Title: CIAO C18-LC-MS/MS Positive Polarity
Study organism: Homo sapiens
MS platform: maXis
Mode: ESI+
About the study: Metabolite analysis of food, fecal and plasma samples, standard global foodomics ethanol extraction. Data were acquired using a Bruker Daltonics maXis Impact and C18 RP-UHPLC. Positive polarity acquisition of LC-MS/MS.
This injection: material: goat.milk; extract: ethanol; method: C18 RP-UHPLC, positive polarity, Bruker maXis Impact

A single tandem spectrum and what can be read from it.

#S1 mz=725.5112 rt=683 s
95.086: 9 "C7H11+"
123.042: 9
137.058: 9
148.997: 20
183.041: 10 "C5H12O5P+"
209.079: 8
237.109: 8
263.237: 10 "C18H31O+"
337.276: 12 "C21H37O3+"
599.504: 100 "C39H67O4+"
600.508: 42
601.513: 12
603.538: 8 "C39H71O4+"
725.510: 15 "C41H74O8P+ (precursor)"
Result: Likely CCCCCC=CCC=CCCCCCCCC(=O)OCC(COP(=O)(O)OCC)OC(=O)CCCCCCCC=CCC=CCCCCC or a close isomer (C41H73O8P, [M+H]+). Likely class: Glycerophospholipids. Estimated probability 0.83.
Possible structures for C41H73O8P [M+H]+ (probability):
CCCCCC=CCC=CCCCCCCCC(=O)OCC(COP(=O)(O)OCC)OC(=O)CCCCCCCC=CCC=CCCCCC (0.30)
CCC=CCC=CCC=CCCCCCCCCCC(=O)OC(COC(=O)CCCCCCCC=CCCCCCC)COP(=O)(O)OCC (0.26)
CCCCC=CCC=CCCCCCCCC(=O)OCC(COP(=O)(O)OCC)OC(=O)CCCCCCCC=CCC=CCCCCCC (0.03)
not listed (0.41)
